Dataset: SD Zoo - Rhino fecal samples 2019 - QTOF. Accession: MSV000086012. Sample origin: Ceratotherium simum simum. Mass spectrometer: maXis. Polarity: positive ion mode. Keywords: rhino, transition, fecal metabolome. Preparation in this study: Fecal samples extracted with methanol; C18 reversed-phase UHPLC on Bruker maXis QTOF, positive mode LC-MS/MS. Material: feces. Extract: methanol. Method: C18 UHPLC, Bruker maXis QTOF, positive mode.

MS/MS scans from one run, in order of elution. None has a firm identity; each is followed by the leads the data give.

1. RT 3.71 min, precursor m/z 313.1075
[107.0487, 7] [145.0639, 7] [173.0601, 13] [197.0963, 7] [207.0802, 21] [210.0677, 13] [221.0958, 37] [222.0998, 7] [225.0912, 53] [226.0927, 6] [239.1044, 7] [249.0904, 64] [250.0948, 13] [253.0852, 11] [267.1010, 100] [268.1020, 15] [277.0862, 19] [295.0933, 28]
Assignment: Ion C18H17O5+, likely [M+H]+ of C18H16O5; structure open.
Fragment ions: 277.0862 = C18H13O3+; 267.1010 = C17H15O3+; 253.0852 = C16H13O3+; 249.0904 = C17H13O2+; 225.0912 = C15H13O2+; 221.0958 = C16H13O+; 207.0802 = C15H11O+; 197.0963 = C14H13O+; 173.0601 = C11H9O2+; 145.0639 = C10H9O+; 107.0487 = C7H7O+

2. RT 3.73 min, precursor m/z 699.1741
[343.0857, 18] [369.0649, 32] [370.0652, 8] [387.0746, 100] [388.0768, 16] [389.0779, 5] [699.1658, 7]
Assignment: Tentative formulas, best first: C34H35O14S+ 0.16. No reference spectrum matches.

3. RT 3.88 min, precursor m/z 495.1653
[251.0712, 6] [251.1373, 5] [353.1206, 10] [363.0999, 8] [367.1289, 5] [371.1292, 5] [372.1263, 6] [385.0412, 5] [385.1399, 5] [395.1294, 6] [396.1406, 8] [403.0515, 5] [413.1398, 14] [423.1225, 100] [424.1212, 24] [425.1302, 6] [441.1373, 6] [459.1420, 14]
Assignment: Best ion formula, uncertain: C27H27O9+. Another ion of the same compound would help confirm this.
Fragment ions: 459.1420 = C27H23O7+; 423.1225 = C27H19O5+; 413.1398 = C26H21O5+; 395.1294 = C26H19O4+; 371.1292 = C24H19O4+; 363.0999 = C25H15O3+; 353.1206 = C17H21O8+; 251.0712 = C16H11O3+

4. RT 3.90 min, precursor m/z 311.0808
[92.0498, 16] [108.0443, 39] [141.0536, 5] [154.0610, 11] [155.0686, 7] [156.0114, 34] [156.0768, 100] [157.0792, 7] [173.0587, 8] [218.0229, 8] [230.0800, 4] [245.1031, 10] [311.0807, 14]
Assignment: [M+H]+ of C12H14N4O4S, probably Sulfadimethoxine, COc1cc(NS(=O)(=O)c2ccc(N)cc2)nc(OC)n1. Class: Benzene and substituted derivatives.
Fragment ions: 311.0807 = precursor; 245.1031 = C12H13N4O2+; 218.0229 = C6H8N3O4S+ (*S(=O)(=O)Nc1cc(OC)nc(OC)n1); 156.0768 = C6H10N3O2+ (*Nc1cc(OC)nc(OC)n1); 156.0114 = C6H6NO2S+ (*S(=O)(=O)c1ccc(N)cc1); 154.0610 = C6H8N3O2+ (*Nc1cc(OC)nc(OC)n1); 108.0443 = C6H6NO+; 92.0498 = C6H6N+ (*c1ccc(N)cc1)
Candidates for C12H14N4O4S [M+H]+, with the chance of each: Sulfadimethoxine, COc1cc(NS(=O)(=O)c2ccc(N)cc2)nc(OC)n1: 79%; sulphamoprine, COc1cc(OC)nc(NS(=O)(=O)c2ccc(N)cc2)n1: 9%; Sulfadoxine, COc1ncnc(NS(=O)(=O)c2ccc(N)cc2)c1OC: 5%; other: 7%

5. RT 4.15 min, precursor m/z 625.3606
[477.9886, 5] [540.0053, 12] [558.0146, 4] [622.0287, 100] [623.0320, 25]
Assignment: The ion is C34H49N4O7+. This scan alone may not settle the call. Some main peaks are unassigned, so the spectrum may be mixed.

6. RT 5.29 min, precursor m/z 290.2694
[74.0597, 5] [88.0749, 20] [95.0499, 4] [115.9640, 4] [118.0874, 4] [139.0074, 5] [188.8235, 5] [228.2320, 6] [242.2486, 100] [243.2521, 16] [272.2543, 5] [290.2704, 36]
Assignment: Ion C16H36NO3+, likely [M+H]+ of C16H35NO3; structure open.
Fragment ions: 290.2704 = precursor; 242.2486 = C15H32NO+; 228.2320 = C14H30NO+; 118.0874 = C5H12NO2+; 95.0499 = C6H7O+; 88.0749 = C4H10NO+; 74.0597 = C3H8NO+
Candidates for C16H35NO3 [M+H]+, with the chance of each: N,N-bis(2-hydroxyethyl)dodecan-1-amine oxide, CCCCCCCCCCCC[N+]([O-])(CCO)CCO: 46%; other: 54%

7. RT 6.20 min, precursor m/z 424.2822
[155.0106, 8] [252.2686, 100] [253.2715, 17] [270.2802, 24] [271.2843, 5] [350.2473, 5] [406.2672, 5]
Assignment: Ion C20H43NO6P+, likely [M+H]+ of C20H42NO6P; structure open.
Fragment ions: 350.2473 = C17H37NO4P+; 270.2802 = C17H36NO+; 252.2686 = C17H34N+; 155.0106 = C3H8O5P+

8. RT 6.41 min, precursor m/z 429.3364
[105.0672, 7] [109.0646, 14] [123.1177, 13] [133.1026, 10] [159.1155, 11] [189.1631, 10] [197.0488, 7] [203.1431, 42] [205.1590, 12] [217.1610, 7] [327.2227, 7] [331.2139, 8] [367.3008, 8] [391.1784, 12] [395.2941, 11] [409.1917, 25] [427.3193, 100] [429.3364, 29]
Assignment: Best ion formula, uncertain: C28H45O3+.

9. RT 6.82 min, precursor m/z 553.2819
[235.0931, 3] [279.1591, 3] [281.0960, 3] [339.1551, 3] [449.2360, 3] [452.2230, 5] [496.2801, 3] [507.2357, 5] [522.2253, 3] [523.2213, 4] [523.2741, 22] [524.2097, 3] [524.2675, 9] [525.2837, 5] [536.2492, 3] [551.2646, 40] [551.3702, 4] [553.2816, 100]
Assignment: Best ion formula, uncertain: C30H42NaO8+. This scan alone may not settle the call.

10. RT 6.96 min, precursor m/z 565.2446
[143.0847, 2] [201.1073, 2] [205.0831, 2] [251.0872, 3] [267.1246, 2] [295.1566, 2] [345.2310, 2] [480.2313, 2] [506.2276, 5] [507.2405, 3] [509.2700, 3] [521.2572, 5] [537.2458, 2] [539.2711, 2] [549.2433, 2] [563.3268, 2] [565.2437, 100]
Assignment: Best ion formula, uncertain: C33H33N4O5+. This scan alone may not settle the call.
Fragment ions: 565.2437 = precursor; 537.2458 = C32H33N4O4+; 521.2572 = C32H33N4O3+; 507.2405 = C31H31N4O3+; 251.0872 = C20H11+; 205.0831 = C7H13N2O5+; 143.0847 = C11H11+
Candidates for C33H32N4O5 [M+H]+, with the chance of each: C=CC1=C(C)c2nc1cc1[nH]c(cc3nc(cc4[nH]c([o+]2)c(C=C)c4C)C(C)=C3CCC(=O)O)c(CCC(=O)[O-])c1C: 12%; C=Cc1c(C)c2cc3nc(c4c5nc(cc6[nH]c(cc1[nH]2)c(C)c6CC)C(C)=C5C(=O)OC(=O)C4)C(CCC(=O)O)C3: 4%; other: 84%

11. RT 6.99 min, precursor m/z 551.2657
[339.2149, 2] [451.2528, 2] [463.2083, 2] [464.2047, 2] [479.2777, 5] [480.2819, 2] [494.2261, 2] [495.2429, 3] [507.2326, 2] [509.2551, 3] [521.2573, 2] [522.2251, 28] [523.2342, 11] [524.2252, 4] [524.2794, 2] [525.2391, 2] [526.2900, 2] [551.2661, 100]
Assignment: Ion C33H35N4O4+, likely [M+H]+ of C33H34N4O4; structure open.
Fragment ions: 551.2661 = precursor; 523.2342 = C31H31N4O4+; 521.2573 = C32H33N4O3+; 509.2551 = C31H33N4O3+; 495.2429 = C30H31N4O3+; 479.2777 = C31H35N4O+; 451.2528 = C29H31N4O+
Candidates for C33H34N4O4 [M+H]+, with the chance of each: CCCC1=C(C)c2cc3nc(cc4[nH]c(cc5[nH]c6c(c1n2)C(=O)OC(=O)c6c5C)C(CC)C4C)C(C(C)=O)=C3C: 20%; CCC1=C(C)C2=NC1=CC1=NC3=C(C(=O)OC(=O)C3=C1C)C1=NC(=CC3=NC(=C2)C(CC)=C3C)C(C)C1CCCO (in silico): 5%; other: 75%

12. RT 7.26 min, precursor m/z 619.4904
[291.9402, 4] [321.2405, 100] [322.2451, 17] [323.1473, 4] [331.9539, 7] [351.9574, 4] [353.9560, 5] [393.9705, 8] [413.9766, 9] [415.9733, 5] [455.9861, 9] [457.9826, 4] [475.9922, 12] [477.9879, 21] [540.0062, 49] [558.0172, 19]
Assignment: The ion is C36H68NaO6+.

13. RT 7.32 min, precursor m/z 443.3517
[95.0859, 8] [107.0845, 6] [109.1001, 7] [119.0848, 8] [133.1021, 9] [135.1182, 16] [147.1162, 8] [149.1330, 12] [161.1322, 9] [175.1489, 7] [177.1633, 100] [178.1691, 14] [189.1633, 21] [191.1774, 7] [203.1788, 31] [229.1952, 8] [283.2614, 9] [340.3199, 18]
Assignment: Ion C29H47O3+, likely [M+H]+ of C29H46O3; structure open.
Fragment ions: 283.2614 = C18H35O2+; 229.1952 = C17H25+; 203.1788 = C15H23+; 189.1633 = C14H21+; 177.1633 = C13H21+; 175.1489 = C13H19+; 161.1322 = C12H17+; 149.1330 = C11H17+; 147.1162 = C11H15+; 135.1182 = C10H15+; 133.1021 = C10H13+; 119.0848 = C9H11+; 109.1001 = C8H13+; 107.0845 = C8H11+; 95.0859 = C7H11+

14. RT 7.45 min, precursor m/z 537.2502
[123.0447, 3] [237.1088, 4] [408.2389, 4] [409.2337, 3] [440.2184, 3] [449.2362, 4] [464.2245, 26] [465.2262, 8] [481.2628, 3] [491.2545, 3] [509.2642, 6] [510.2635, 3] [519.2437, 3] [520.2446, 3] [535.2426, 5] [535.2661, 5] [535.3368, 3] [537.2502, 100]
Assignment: Best ion formula, uncertain: C32H33N4O4+. This scan alone may not settle the call.

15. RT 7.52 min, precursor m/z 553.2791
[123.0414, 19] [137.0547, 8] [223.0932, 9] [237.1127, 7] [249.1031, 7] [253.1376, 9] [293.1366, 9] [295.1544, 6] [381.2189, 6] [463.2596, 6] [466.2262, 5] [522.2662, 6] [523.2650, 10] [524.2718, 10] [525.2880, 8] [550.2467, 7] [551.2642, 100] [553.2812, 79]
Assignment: Best ion formula, uncertain: C30H42NaO8+. This scan alone may not settle the call.

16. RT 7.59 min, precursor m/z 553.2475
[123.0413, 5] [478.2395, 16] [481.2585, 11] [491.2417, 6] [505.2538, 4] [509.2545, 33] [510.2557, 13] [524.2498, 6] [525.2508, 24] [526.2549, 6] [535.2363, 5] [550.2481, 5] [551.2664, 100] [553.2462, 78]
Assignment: Best ion formula, uncertain: C32H33N4O5+. This scan alone may not settle the call.

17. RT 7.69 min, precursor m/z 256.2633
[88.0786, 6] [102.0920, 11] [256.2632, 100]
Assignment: Ion C16H34NO+, likely [M+H]+ of C16H33NO; structure open. This scan alone may not settle the call.
Fragment ions: 256.2632 = precursor; 102.0920 = C5H12NO+
Candidates for C16H33NO [M+H]+, with the chance of each: Palmitamide, CCCCCCCCCCCCCCCC(N)=O: 32%; other: 68%

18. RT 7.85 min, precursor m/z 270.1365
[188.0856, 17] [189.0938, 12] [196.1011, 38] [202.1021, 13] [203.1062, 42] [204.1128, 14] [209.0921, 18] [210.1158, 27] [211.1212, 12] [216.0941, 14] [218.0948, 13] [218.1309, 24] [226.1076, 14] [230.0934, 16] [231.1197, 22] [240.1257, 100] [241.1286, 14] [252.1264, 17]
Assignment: Neutral losses: H2O to 252.1264, CH2O to 240.1257, C2H4O2 to 210.1158. Tentative formulas, best first: C13H21ClN3O+ 0.43. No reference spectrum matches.

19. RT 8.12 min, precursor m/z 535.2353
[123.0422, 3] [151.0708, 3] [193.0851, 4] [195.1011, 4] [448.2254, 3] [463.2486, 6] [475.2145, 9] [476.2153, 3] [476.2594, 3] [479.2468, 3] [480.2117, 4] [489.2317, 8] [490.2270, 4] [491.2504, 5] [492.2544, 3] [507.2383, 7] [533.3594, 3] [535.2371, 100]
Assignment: Neutral losses: CO to 507.2383, CH2O2 to 489.2317, C2H4O2 to 475.2145. No formula scored well. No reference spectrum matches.

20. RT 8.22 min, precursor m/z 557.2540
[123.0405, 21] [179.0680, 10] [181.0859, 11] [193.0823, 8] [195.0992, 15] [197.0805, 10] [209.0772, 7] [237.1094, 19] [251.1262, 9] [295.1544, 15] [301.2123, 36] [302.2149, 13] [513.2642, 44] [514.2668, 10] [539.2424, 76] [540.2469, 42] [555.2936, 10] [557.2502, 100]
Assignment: Neutral losses: H2O to 539.2424, CO2 to 513.2642. Tentative formulas, best first: C26H41N2O9S+ 0.21; C32H38NaO7+ 0.10. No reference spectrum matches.

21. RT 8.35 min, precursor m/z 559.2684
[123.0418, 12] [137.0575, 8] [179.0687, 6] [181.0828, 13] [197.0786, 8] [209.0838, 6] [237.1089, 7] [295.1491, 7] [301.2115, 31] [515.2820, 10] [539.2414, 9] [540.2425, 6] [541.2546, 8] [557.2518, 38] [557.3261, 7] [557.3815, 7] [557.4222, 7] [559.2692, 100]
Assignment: Best ion formula, uncertain: C33H36N4NaO3+. This scan alone may not settle the call.
Fragment ions: 559.2692 = precursor; 541.2546 = C33H34N4NaO2+; 515.2820 = C32H36N4NaO+

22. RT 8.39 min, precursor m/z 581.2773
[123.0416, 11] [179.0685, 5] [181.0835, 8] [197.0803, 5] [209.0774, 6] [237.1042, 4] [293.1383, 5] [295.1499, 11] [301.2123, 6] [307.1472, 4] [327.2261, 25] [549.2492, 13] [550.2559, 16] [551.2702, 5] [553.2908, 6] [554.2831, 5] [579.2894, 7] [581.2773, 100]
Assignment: Neutral losses: CH2O to 551.2702, CH4O to 549.2492. No formula scored well. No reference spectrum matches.

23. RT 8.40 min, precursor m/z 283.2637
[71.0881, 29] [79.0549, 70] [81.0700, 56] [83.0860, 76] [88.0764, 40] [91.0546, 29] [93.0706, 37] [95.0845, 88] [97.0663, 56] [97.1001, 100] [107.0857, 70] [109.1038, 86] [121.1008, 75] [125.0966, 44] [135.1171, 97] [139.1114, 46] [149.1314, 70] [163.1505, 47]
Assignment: Likely the lipid FA 18:1 (C18H34O2, [M+H]+).
Fragment ions: 149.1314 = C11H17+; 139.1114 = C9H15O+; 135.1171 = C10H15+; 125.0966 = C8H13O+; 121.1008 = C9H13+; 107.0857 = C8H11+; 97.1001 = C7H13+; 95.0845 = C7H11+; 93.0706 = C7H9+; 91.0546 = C7H7+; 83.0860 = C6H11+; 81.0700 = C6H9+; 79.0549 = C6H7+

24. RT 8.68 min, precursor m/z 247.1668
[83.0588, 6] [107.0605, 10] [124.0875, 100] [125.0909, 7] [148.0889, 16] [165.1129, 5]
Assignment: Best ion formula, uncertain: C12H19N6+.
Fragment ions: 165.1129 = C8H13N4+; 124.0875 = C6H10N3+; 107.0605 = C6H7N2+

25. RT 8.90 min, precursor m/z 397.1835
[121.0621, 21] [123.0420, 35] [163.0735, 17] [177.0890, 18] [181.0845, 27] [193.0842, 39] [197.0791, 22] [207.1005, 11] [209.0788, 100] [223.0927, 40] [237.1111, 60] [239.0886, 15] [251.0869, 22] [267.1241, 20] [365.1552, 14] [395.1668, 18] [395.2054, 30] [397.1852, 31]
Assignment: Ion C18H30NaO8+, likely [M+Na]+ of C18H30O8; structure open. This scan alone may not settle the call.
Fragment ions: 397.1852 = precursor; 365.1552 = C17H26NaO7+; 267.1241 = C14H19O5+; 239.0886 = C10H16NaO5+; 223.0927 = C10H16NaO4+; 177.0890 = C9H14NaO2+; 163.0735 = C8H12NaO2+; 121.0621 = C6H10NaO+
